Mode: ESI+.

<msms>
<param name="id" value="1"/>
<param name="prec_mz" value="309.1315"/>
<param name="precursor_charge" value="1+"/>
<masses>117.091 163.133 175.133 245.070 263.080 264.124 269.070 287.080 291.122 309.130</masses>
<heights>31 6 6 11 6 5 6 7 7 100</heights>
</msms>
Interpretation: Precursor loses H2O to 291.122. Small ions: 163.133 C8H19O3+. No confident formula. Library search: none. tR 5.3 min.

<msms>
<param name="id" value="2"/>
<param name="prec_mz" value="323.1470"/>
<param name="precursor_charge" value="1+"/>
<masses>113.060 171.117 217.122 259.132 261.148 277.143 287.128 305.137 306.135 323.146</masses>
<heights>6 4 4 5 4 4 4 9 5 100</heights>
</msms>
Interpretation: Precursor loses H2O to 305.137, CH2O2 + H2O to 259.132. Tentative formulas, best first: C17H23O6+ (score 0.75, explains 94%). If right, neutral C17H22O6, [M+H]+. If C17H23O6+: assigned ions: 305.137 C17H21O5+, 287.128 C17H19O4+, 277.143 C16H21O4+, 261.148 C16H21O3+, 259.132 C16H19O3+, 217.122 C14H17O2+, 171.117 C13H15+, 113.060 C6H9O2+. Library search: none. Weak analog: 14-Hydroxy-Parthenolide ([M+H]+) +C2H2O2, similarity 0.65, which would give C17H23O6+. tR 5.3 min.

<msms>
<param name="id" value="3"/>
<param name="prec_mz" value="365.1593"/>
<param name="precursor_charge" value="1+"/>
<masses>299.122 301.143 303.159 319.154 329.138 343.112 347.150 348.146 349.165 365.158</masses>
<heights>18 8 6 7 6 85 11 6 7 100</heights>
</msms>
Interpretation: Ion C19H25O7+, likely [M+H]+ of C19H24O7; structure open. tR 5.6 min.

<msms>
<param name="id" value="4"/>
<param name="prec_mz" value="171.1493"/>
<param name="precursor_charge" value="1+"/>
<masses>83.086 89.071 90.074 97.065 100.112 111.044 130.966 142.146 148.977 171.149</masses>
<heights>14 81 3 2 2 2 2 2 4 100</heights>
<annotation>"C6H11+ (C3H8N2O lost)" "C3H9N2O+ (C6H10 lost)" "" "" "" "" "" "" "" "precursor"</annotation>
</msms>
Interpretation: Ion C9H19N2O+, likely [M+H]+ of C9H18N2O; structure open. (p = 0.88). tR 5.4 min.
Chance of each structure for C9H18N2O [M+H]+: 3-Cyclohexyl-1,1-dimethylurea, CN(C)C(=O)NC1CCCCC1: 0.24 | 1-Cyclohexyl-3-ethylurea, CCNC(=O)NC1CCCCC1: 0.05 | not listed: 0.71

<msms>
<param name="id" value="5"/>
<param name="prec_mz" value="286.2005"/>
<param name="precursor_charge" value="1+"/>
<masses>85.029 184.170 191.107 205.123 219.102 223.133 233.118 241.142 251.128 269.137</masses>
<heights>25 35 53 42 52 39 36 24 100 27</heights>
<annotation>"C4H5O2+" "C11H22NO+ (C4H6O3 lost)" "C12H15O2+ (C3H13NO2 lost)" "C13H17O2+ (C2H11NO2 lost)" "" "C13H19O3+ (C2H9NO lost)" "" "" "" ""</annotation>
</msms>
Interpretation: Tentative composition C15H28NO4+. (p = 0.56). tR 5.5 min.

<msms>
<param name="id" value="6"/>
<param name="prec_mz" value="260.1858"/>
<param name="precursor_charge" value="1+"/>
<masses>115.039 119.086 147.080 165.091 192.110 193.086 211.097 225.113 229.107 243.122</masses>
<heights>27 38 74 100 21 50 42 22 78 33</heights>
<annotation>"C5H7O3+ (C8H19NO lost)" "C9H11+ (C4H15NO4 lost)" "C10H11O+ (C3H15NO3 lost)" "C10H13O2+ (C3H13NO2 lost)" "" "" "" "" "" ""</annotation>
</msms>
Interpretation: Tentative composition C13H26NO4+. (p = 0.54). tR 5.4 min.

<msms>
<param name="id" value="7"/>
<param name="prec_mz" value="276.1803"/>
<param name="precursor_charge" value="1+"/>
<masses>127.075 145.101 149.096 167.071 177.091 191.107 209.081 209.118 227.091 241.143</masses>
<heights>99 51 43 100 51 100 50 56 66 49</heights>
<annotation>"C7H11O2+ (C6H15NO3 lost)" "C11H13+ (C2H13NO5 lost)" "C10H13O+ (C3H13NO4 lost)" "" "C11H13O2+ (C2H13NO3 lost)" "C12H15O2+ (CH11NO3 lost)" "" "C12H17O3+ (CH9NO2 lost)" "" "C13H21O4+ (H2O + NH3 lost)"</annotation>
</msms>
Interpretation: Tentative composition C13H26NO5+. (p = 0.53). tR 5.3 min.

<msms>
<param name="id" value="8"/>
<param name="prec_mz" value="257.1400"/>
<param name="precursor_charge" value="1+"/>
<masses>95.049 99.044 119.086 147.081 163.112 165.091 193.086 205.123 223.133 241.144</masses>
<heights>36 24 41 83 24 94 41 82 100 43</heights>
<annotation>"C6H7O+ (C7H14O4 lost)" "C5H7O2+ (C8H14O3 lost)" "C9H11+ (C4H10O5 lost)" "C10H11O+ (C3H10O4 lost)" "C11H15O+ (C2H6O4 lost)" "C10H13O2+ (C3H8O3 lost)" "C11H13O3+ (C2H8O2 lost)" "" "" ""</annotation>
</msms>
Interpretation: Tentative composition C13H21O5+. This scan alone may not settle the call. (p = 0.61). tR 5.5 min.

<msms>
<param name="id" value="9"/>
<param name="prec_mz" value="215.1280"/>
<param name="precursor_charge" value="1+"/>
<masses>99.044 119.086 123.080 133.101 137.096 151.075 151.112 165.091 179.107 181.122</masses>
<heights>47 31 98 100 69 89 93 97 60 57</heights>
<annotation>"C5H7O2+ (C6H12O2 lost)" "C9H11+ (C2H8O4 lost)" "C8H11O+ (C3H8O3 lost)" "C10H13+ (CH6O4 lost)" "C9H13O+ (C2H6O3 lost)" "C9H11O2+ (C2H8O2 lost)" "C10H15O+ (CH2O2 + H2O lost)" "C10H13O2+ (CH6O2 lost)" "C11H15O2+ (2 H2O lost)" ""</annotation>
</msms>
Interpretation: The ion is C11H19O4+. This scan alone may not settle the call. (p = 0.93). tR 5.6 min.

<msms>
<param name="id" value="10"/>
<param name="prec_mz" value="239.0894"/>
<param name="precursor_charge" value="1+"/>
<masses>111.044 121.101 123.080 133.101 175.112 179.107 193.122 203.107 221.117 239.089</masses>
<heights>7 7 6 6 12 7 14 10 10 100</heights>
<annotation>"C6H7O2+ (C4H9NaO3 lost)" "C9H13+ (CH3NaO5 lost)" "C8H11O+ (C2H5NaO4 lost)" "" "" "" "" "" "" "precursor"</annotation>
</msms>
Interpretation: Ion C10H16NaO5+, likely [M+Na]+ of C10H16O5; structure open. Another ion of the same compound would help confirm this. (p = 0.90). tR 5.3 min.

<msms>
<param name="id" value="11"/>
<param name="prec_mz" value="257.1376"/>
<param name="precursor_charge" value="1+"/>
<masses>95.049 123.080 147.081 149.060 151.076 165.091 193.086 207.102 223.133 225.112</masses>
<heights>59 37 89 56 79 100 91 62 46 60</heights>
<annotation>"C6H7O+ (C7H14O4 lost)" "C8H11O+ (C5H10O4 lost)" "C10H11O+ (C3H10O4 lost)" "" "C9H11O2+ (C4H10O3 lost)" "C10H13O2+ (C3H8O3 lost)" "C11H13O3+ (C2H8O2 lost)" "C12H15O3+ (CH6O2 lost)" "" "C12H17O4+ (CH4O lost)"</annotation>
</msms>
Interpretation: Ion C13H21O5+, likely [M+H]+ of C13H20O5; structure open. (p = 0.81). tR 5.4 min.

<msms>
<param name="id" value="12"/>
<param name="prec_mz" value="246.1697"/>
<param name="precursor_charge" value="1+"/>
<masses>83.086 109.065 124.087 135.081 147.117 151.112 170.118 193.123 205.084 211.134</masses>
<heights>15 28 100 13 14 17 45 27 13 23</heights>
<annotation>"C6H11+ (C6H13NO4 lost)" "C7H9O+ (C5H15NO3 lost)" "" "C9H11O+ (C3H13NO3 lost)" "C11H15+ (CH9NO4 lost)" "C10H15O+ (C2H9NO3 lost)" "C9H16NO2+ (C3H8O2 lost)" "C12H17O2+ (2 H2O + NH3 lost)" "" "C12H19O3+ (H2O + NH3 lost)"</annotation>
</msms>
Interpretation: Tentative composition C12H24NO4+. (p = 0.66). tR 5.3 min.

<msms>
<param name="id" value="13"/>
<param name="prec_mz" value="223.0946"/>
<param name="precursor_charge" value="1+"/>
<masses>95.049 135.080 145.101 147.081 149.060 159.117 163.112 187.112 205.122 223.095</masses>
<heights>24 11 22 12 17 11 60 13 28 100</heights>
<annotation>"C6H7O+ (C4H9NaO3 lost)" "C9H11O+ (CH5NaO3 lost)" "" "C10H11O+ (H5NaO3 lost)" "C9H9O2+ (CH7NaO2 lost)" "" "" "" "" "precursor"</annotation>
</msms>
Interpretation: Ion C10H16NaO4+, likely [M+Na]+ of C10H16O4; structure open. (p = 0.72). tR 5.5 min.

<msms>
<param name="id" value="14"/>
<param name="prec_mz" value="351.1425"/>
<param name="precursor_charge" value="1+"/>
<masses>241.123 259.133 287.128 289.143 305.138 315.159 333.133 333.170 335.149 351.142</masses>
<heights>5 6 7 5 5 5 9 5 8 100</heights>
<annotation>"C16H17O2+ (C2H6O5 lost)" "C16H19O3+ (C2H4O4 lost)" "C17H19O4+ (CH2O2 + H2O lost)" "C17H21O4+ (CH2O3 lost)" "C17H21O5+ (CH2O2 lost)" "" "C18H21O6+ (H2O lost)" "" "" "precursor"</annotation>
</msms>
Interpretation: Ion C18H23O7+, likely [M+H]+ of C18H22O7; structure open. (p = 0.85). tR 5.4 min.

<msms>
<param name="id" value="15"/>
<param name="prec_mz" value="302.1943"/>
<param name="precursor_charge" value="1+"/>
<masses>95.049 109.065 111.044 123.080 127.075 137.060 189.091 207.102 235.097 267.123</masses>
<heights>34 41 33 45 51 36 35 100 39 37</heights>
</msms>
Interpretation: No confident formula. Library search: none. tR 5.4 min.

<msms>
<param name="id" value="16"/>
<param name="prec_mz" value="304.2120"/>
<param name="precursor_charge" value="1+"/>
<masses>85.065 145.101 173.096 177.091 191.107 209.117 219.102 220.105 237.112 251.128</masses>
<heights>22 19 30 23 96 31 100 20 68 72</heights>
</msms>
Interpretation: Small ions: 85.065 C5H9O+. No confident formula. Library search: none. tR 5.6 min.

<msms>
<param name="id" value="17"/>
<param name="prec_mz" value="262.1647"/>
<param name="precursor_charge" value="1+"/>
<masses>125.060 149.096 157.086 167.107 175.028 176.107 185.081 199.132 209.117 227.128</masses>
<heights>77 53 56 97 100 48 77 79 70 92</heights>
<annotation>"C7H9O2+ (C5H15NO3 lost)" "C10H13O+ (C2H11NO4 lost)" "C8H13O3+ (C4H11NO2 lost)" "C10H15O2+ (C2H9NO3 lost)" "" "C11H14NO+ (CH10O4 lost)" "C9H13O4+ (C3H11NO lost)" "C11H19O3+ (CH5NO2 lost)" "C12H17O3+ (2 H2O + NH3 lost)" "C12H19O4+ (H2O + NH3 lost)"</annotation>
</msms>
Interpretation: Tentative composition C12H24NO5+. (p = 0.81). tR 5.4 min.

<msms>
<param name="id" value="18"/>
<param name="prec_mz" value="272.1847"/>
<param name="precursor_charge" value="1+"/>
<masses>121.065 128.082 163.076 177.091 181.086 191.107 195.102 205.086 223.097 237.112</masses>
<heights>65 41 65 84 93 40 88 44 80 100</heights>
<annotation>"C8H9O+ (C6H17NO3 lost)" "" "" "C11H13O2+ (C3H13NO2 lost)" "" "C12H15O2+ (C2H11NO2 lost)" "C11H15O3+ (C3H11NO lost)" "" "" ""</annotation>
</msms>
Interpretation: Tentative composition C14H26NO4+. (p = 0.53). tR 5.3 min.

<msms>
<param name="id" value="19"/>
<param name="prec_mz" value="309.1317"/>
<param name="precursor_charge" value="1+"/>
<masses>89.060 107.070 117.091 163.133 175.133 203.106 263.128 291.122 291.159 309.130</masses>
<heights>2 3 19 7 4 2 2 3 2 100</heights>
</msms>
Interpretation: Precursor loses H2O to 291.122. Tentative formulas, best first: C16H21O6+ (score 0.81, explains 88%). If right, neutral C16H20O6, [M+H]+. If C16H21O6+: fragments: 291.122 C16H19O5+, 263.128 C15H19O4+, 203.106 C13H15O2+, 117.091 C6H13O2+, 107.070 C4H11O3+, 89.060 C4H9O2+. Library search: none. tR 5.5 min.

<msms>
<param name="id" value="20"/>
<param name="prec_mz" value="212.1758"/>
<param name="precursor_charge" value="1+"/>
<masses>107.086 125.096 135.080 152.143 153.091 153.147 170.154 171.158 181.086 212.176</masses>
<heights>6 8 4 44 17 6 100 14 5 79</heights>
<annotation>"C8H11+ (C3H11N3O lost)" "C8H13O+ (C3H9N3 lost)" "" "C10H18N+ (CH4N2O lost)" "" "" "C10H20NO+ (CH2N2 lost)" "" "" "precursor"</annotation>
</msms>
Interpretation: Tentative composition C11H22N3O+. (p = 0.75). tR 5.4 min.

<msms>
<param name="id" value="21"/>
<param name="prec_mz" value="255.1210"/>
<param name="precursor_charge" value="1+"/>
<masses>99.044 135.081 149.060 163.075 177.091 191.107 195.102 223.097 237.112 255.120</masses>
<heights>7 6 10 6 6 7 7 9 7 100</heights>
<annotation>"C5H7O2+ (C6H13NaO3 lost)" "C9H11O+ (C2H9NaO4 lost)" "C9H9O2+ (C2H11NaO3 lost)" "C10H11O2+ (CH9NaO3 lost)" "C11H13O2+ (H7NaO3 lost)" "" "C11H15O3+ (H5NaO2 lost)" "" "" "precursor"</annotation>
</msms>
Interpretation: Tentative composition C11H20NaO5+. This scan alone may not settle the call. (p = 0.71). tR 5.6 min.

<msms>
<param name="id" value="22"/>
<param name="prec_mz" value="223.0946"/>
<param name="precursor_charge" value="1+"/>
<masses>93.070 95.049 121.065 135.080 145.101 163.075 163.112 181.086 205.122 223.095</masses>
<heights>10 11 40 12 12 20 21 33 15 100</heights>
<annotation>"C7H9+ (C3H7NaO4 lost)" "C6H7O+ (C4H9NaO3 lost)" "C8H9O+ (C2H7NaO3 lost)" "C9H11O+ (CH5NaO3 lost)" "" "C10H11O2+ (H5NaO2 lost)" "" "C10H13O3+ (H3NaO lost)" "" "precursor"</annotation>
</msms>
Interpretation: Ion C10H16NaO4+, likely [M+Na]+ of C10H16O4; structure open. This scan alone may not settle the call. (p = 0.73). tR 5.3 min.

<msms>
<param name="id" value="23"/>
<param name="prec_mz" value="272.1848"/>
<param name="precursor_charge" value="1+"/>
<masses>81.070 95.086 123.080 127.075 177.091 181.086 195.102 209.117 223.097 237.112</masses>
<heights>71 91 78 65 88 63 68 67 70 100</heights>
<annotation>"C6H9+ (C8H17NO4 lost)" "C7H11+ (C7H15NO4 lost)" "C8H11O+ (C6H15NO3 lost)" "C7H11O2+ (C7H15NO2 lost)" "C11H13O2+ (C3H13NO2 lost)" "" "C11H15O3+ (C3H11NO lost)" "C12H17O3+ (C2H9NO lost)" "" ""</annotation>
</msms>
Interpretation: Tentative composition C14H26NO4+. (p = 0.53). tR 5.2 min.

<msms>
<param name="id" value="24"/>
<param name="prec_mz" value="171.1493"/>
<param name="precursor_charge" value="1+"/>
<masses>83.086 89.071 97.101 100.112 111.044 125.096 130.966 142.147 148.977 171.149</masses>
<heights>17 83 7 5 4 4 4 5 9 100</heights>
<annotation>"C6H11+ (C3H8N2O lost)" "C3H9N2O+ (C6H10 lost)" "C7H13+ (C2H6N2O lost)" "C6H14N+ (C3H5NO lost)" "" "C8H13O+ (CH6N2 lost)" "" "" "" "precursor"</annotation>
</msms>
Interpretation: Ion C9H19N2O+, likely [M+H]+ of C9H18N2O; structure open. (p = 0.88). tR 5.3 min.
Chance of each structure for C9H18N2O [M+H]+: 3-Cyclohexyl-1,1-dimethylurea, CN(C)C(=O)NC1CCCCC1: 0.24 | 1-Cyclohexyl-3-ethylurea, CCNC(=O)NC1CCCCC1: 0.05 | not listed: 0.71

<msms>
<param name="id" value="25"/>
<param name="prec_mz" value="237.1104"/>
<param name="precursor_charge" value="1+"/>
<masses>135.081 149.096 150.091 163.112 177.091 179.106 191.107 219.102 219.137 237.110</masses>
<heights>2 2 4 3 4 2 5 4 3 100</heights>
<annotation>"C9H11O+ (C2H7NaO3 lost)" "C10H13O+ (CH5NaO3 lost)" "" "C11H15O+ (H3NaO3 lost)" "C11H13O2+ (H5NaO2 lost)" "C11H15O2+ (H3NaO2 lost)" "" "" "" "precursor"</annotation>
</msms>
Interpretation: The ion is C11H18NaO4+. Another ion of the same compound would help confirm this. (p = 0.95). tR 5.5 min.

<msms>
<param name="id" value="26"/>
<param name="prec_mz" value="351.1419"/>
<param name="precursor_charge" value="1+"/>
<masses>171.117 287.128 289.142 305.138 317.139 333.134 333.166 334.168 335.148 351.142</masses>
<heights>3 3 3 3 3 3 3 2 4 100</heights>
<annotation>"C13H15+ (C5H8O7 lost)" "C17H19O4+ (CH2O2 + H2O lost)" "C17H21O4+ (CH2O3 lost)" "C17H21O5+ (CH2O2 lost)" "" "C18H21O6+ (H2O lost)" "" "" "" "precursor"</annotation>
</msms>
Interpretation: Ion C18H23O7+, likely [M+H]+ of C18H22O7; structure open. (p = 0.83). tR 5.6 min.

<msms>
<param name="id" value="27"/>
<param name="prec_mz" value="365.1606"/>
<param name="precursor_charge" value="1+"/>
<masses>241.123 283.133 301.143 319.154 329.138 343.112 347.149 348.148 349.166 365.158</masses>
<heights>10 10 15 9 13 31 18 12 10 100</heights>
<annotation>"C16H17O2+ (C3H8O5 lost)" "C18H19O3+ (CH6O4 lost)" "C18H21O4+ (CH2O2 + H2O lost)" "C18H23O5+ (CH2O2 lost)" "C19H21O5+ (2 H2O lost)" "" "C19H23O6+ (H2O lost)" "" "" "precursor"</annotation>
</msms>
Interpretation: Ion C19H25O7+, likely [M+H]+ of C19H24O7; structure open. (p = 0.78). tR 5.2 min.

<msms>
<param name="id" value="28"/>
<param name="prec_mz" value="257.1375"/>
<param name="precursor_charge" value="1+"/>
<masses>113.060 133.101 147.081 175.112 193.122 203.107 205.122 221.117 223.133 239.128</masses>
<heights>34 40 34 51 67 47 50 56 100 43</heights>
<annotation>"C6H9O2+ (C7H12O3 lost)" "C10H13+ (C3H8O5 lost)" "C10H11O+ (C3H10O4 lost)" "C12H15O+ (CH6O4 lost)" "C12H17O2+ (CH2O2 + H2O lost)" "C13H15O2+ (3 H2O lost)" "" "C13H17O3+ (2 H2O lost)" "" "C13H19O4+ (H2O lost)"</annotation>
</msms>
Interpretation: Tentative composition C13H21O5+. (p = 0.56). tR 5.3 min.

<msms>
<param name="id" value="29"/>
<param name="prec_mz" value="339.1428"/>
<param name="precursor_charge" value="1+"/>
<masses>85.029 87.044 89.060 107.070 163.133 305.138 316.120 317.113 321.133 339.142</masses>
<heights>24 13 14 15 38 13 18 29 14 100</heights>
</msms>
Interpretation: Reads as metal adduct ion. (p = 0.54). tR 5.6 min.

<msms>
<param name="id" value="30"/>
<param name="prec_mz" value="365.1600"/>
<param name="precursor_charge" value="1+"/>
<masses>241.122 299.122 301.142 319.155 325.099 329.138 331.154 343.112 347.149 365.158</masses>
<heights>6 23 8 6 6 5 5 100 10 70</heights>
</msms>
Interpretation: Ion C19H25O7+, likely [M+H]+ of C19H24O7; structure open. Much of the strong signal is not assigned to this ion. tR 5.5 min.

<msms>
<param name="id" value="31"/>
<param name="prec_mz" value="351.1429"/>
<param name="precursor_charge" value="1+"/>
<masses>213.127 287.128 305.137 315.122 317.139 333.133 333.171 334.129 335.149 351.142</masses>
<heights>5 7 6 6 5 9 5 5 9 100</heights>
<annotation>"C15H17O+ (C3H6O6 lost)" "C17H19O4+ (CH2O2 + H2O lost)" "C17H21O5+ (CH2O2 lost)" "C18H19O5+ (2 H2O lost)" "" "C18H21O6+ (H2O lost)" "" "" "" "precursor"</annotation>
</msms>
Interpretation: Ion C18H23O7+, likely [M+H]+ of C18H22O7; structure open. This scan alone may not settle the call. (p = 0.85). tR 5.3 min.
Chance of each structure for C18H22O7 [M+H]+: CCc1oc(=O)cc2c1CC1OC(=O)C3(C)C(O)C(O)C(O)C2(C)C13: 0.07 | CC1C(=O)OC2CC34C5CC(C(C)(C)C)C3C(=O)OC4(C(=O)O5)C21O: 0.04 | CC(O)C1OC(=O)C=C2C3(C)C(O)CCC4(C)C(=O)OC(C43)C3OC213: 0.03 | not listed: 0.86

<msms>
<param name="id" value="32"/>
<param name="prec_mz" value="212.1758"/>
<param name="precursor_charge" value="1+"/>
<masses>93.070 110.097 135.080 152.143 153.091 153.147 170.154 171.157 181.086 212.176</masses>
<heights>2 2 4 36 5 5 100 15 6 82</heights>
<annotation>"" "" "" "C10H18N+ (CH4N2O lost)" "" "" "C10H20NO+ (CH2N2 lost)" "" "" "precursor"</annotation>
</msms>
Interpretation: Ion C11H22N3O+, likely [M+H]+ of C11H21N3O; structure open. (p = 0.80). tR 5.2 min.

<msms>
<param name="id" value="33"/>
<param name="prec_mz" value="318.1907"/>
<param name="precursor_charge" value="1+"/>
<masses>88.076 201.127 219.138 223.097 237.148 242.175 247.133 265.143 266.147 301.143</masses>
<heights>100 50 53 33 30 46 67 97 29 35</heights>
<annotation>"" "C14H17O+ (CH11NO5 lost)" "C14H19O2+ (CH9NO4 lost)" "C12H15O4+ (C3H13NO2 lost)" "C14H21O3+ (CH7NO3 lost)" "C13H24NO3+ (C2H4O3 lost)" "C15H19O3+ (H9NO3 lost)" "C15H21O4+ (2 H2O + NH3 lost)" "" ""</annotation>
</msms>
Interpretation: Tentative composition C15H28NO6+. (p = 0.81). tR 5.6 min.

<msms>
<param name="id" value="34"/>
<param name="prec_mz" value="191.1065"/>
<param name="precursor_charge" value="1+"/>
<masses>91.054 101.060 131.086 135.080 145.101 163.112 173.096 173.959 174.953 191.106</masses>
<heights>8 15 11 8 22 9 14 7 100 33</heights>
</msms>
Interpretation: The ion is C12H15O2+. Much of the strong signal is not assigned to this ion. tR 5.4 min.

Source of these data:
Source given for the study: environmental samples
Instrument: Q Exactive
Preparation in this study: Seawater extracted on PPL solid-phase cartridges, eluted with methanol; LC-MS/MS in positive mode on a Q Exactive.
Method: positive mode
Extract: PPL solid-phase extraction
Material: seawater dissolved organic matter
Dataset: Marine DOM Hawaii K-Bay Survey
Tags: DOM, K-Bay, Hawaii, Environmental Metabolomics
Repository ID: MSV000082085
